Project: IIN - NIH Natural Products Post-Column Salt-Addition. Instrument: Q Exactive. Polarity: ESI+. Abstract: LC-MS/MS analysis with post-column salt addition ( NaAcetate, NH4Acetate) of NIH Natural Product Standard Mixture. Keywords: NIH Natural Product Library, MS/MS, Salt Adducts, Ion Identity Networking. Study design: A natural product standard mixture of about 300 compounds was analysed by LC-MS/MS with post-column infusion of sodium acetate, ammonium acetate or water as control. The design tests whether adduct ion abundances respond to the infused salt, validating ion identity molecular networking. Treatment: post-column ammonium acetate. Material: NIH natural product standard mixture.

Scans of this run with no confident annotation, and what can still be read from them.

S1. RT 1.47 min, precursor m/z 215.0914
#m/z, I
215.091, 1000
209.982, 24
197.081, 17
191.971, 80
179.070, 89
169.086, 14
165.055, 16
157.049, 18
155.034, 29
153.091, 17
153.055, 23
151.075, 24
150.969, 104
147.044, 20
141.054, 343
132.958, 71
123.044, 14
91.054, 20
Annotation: [M+H]+ of C10H14O5; a weak lead is annularin C, CCC(O)c1oc(=O)cc(OC)c1CO or something close to it. Confidence 0.50.
Chance of each structure for C10H14O5 [M+H]+: annularin C, CCC(O)c1oc(=O)cc(OC)c1CO (39%); COc1cc(=O)oc(C)c1C(O)C(C)O (in silico) (3%); something else (58%)
Peak assignments: 215.091 = C10H15O5+ precursor; 197.081 = C10H13O4+ (H2O lost); 179.070 = C10H11O3+ (2 H2O lost); 169.086 = C9H13O3+ (CH2O2 lost); 165.055 = C9H9O3+ (CH6O2 lost); 157.049 = C7H9O4+ (C3H6O lost); 155.034 = C7H7O4+ (C3H8O lost); 153.091 = C9H13O2+ (CH2O3 lost); 153.055 = C8H9O3+ (C2H6O2 lost); 151.075 = C9H11O2+ (CH2O2 + H2O lost); 147.044 = C9H7O2+ (CH8O3 lost); 141.054 = C7H9O3+ (C3H6O2 lost); 123.044 = C7H7O2+ (C3H8O3 lost); 91.054 = C7H7+

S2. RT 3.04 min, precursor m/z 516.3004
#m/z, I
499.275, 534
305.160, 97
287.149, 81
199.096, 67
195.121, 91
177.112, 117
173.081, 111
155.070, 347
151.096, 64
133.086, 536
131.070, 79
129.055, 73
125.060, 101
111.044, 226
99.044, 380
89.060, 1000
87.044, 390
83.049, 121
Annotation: Tentative composition C22H46NO12+. Confidence 0.69.
Chance of each structure for C22H42O12 [M+NH4]+: OCCOCCOCCOCCOC1COC2C(OCCOCCOCCOCCO)COC12 (28%); O=C(CCCCC(=O)OCCOCCOCCOCCO)OCCOCCOCCOCCO (6%); OCCOCCOCCOCCOCCOC1COC2C(OCCOCCOCCO)COC12 (in silico) (3%); something else (63%)
Peak assignments: 499.275 = C22H43O12+ (NH3 lost); 199.096 = C10H15O4+; 177.112 = C8H17O4+; 173.081 = C8H13O4+; 155.070 = C8H11O3+; 151.096 = C6H15O4+; 133.086 = C6H13O3+; 131.070 = C6H11O3+; 129.055 = C6H9O3+; 125.060 = C7H9O2+; 111.044 = C6H7O2+; 99.044 = C5H7O2+; 89.060 = C4H9O2+; 87.044 = C4H7O2+; 83.049 = C5H7O+

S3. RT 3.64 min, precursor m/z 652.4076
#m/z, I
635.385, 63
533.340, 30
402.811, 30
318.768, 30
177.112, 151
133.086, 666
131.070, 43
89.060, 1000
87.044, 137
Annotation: Likely HO-PEG14-OH, OCCOCCOCCOCCOCCOCCOCCOCCOCCOCCOCCOCCOCCOCCO (C28H58O15, [M+NH4]+). Class: Organooxygen compounds. Confidence 0.86.
Chance of each structure for C28H58O15 [M+NH4]+: HO-PEG14-OH, OCCOCCOCCOCCOCCOCCOCCOCCOCCOCCOCCOCCOCCOCCO (86%); something else (14%)
Peak assignments: 635.385 = C28H59O15+ (NH3 lost); 177.112 = C8H17O4+ (piece *CCOCCOCCOCCO); 133.086 = C6H13O3+ (piece *CCOCCOCCO); 131.070 = C6H11O3+; 89.060 = C4H9O2+ (piece *CCOCCO); 87.044 = C4H7O2+

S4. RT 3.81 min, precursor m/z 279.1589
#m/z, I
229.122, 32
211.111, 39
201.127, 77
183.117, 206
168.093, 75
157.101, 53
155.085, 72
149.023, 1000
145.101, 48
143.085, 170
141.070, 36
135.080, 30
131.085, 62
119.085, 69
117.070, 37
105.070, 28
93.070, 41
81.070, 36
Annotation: Ion C16H23O4+, likely [M+H]+ of C16H22O4; structure open. Confidence 1.00.
Chance of each structure: Dibutyl phthalate, CCCCOC(=O)c1ccccc1C(=O)OCCCC as [M+H]+ (30%); Diisobutyl phthalate, CC(C)COC(=O)c1ccccc1C(=O)OCC(C)C as [M+H]+ (5%); C=CC1(C)CC(O)C(C(=C)C(=O)OC)C(O)C1C(=C)CO as [M+H-H2O]+ (3%); something else (62%)
Peak assignments: 201.127 = C14H17O+ (C2H6O3 lost); 183.117 = C14H15+ (C2H8O4 lost); 157.101 = C12H13+; 149.023 = C8H5O3+; 145.101 = C11H13+; 143.085 = C11H11+; 131.085 = C10H11+; 119.085 = C9H11+; 93.070 = C7H9+

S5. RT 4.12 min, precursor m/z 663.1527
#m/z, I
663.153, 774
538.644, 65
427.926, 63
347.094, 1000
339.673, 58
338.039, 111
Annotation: [M+Na]+ of C28H32O17; probably RH-Mpap, COc1cc(O)c2c(=O)c(OC3OC(CO)C(O)C(O)C3OC3OC(CO)C(O)C(O)C3O)c(-c3ccc(O)c(O)c3)oc2c1 or a near isomer. Class: Flavonoids. Confidence 0.82.
Chance of each structure for C28H32O17 [M+Na]+: Rhamnetin 3-laminaribioside, COc1cc(O)c2c(=O)c(OC3OC(CO)C(O)C(OC4OC(CO)C(O)C(O)C4O)C3O)c(-c3ccc(O)c(O)c3)oc2c1 (22%); RH-Mpap, COc1cc(O)c2c(=O)c(OC3OC(CO)C(O)C(O)C3OC3OC(CO)C(O)C(O)C3O)c(-c3ccc(O)c(O)c3)oc2c1 (10%); COc1ccc(-c2oc3cc(O)cc(O)c3c(=O)c2OC2OC(CO)C(O)C(O)C2OC2OC(CO)C(O)C(O)C2O)cc1O (10%); Isorhamnetin 3-gentiobioside, COc1cc(-c2oc3cc(O)cc(O)c3c(=O)c2OC2OC(COC3OC(CO)C(O)C(O)C3O)C(O)C(O)C2O)ccc1O (8%); something else (50%)
Peak assignments: 663.153 = C28H32NaO17+ precursor; 347.094 = C12H20NaO10+; 338.039 = C16H11NaO7+•

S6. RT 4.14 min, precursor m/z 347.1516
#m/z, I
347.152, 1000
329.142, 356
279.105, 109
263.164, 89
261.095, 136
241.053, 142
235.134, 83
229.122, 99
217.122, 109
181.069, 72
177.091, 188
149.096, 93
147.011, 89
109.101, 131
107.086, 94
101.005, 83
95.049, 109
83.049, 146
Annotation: Tentative formulas, best first: C16H27O6S+ (score 0.83, explains 81%). Under C16H27O6S+: fragment formulas: 329.142 C16H25O5S+, 279.105 C15H19O3S+, 263.164 C16H23O3+, 229.122 C15H17O2+, 217.122 C14H17O2+, 181.069 C10H13OS+, 177.091 C11H13O2+, 149.096 C10H13O+, 147.011 C5H7O3S+, 109.101 C8H13+, 107.086 C8H11+, 101.005 C4H5OS+, 95.049 C6H7O+, 83.049 C5H7O+. Precursor loses H2O to 329.142.

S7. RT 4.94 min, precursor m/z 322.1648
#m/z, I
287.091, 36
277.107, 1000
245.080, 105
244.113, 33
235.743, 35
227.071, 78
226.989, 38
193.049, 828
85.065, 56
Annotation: Ion C17H24NO5+, likely [M+NH4]+ of C17H20O5; structure open. Confidence 0.77.
Peak assignments: 277.107 = C15H17O5+ (C2H7N lost); 245.080 = C14H13O4+ (C3H11NO lost); 227.071 = C14H11O3+ (C3H13NO2 lost); 193.049 = C10H9O4+; 85.065 = C5H9O+

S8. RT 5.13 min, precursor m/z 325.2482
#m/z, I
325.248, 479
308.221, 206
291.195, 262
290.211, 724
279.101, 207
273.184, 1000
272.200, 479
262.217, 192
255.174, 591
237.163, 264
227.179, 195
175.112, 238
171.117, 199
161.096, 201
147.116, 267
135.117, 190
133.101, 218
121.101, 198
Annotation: Tentative formulas, best first: C18H33N2O3+ (score 0.70, explains 66%). The first would be C18H32N2O3 as [M+H]+. Under C18H33N2O3+: assigned ions: 308.221 C18H30NO3+, 290.211 C18H28NO2+, 272.200 C18H26NO+, 262.217 C17H28NO+, 227.179 C17H23+, 175.112 C12H15O+, 171.117 C13H15+, 161.096 C11H13O+, 147.116 C11H15+, 135.117 C10H15+, 133.101 C10H13+, 121.101 C9H13+. Precursor loses NH3 to 308.221, H2O + NH3 to 290.211.
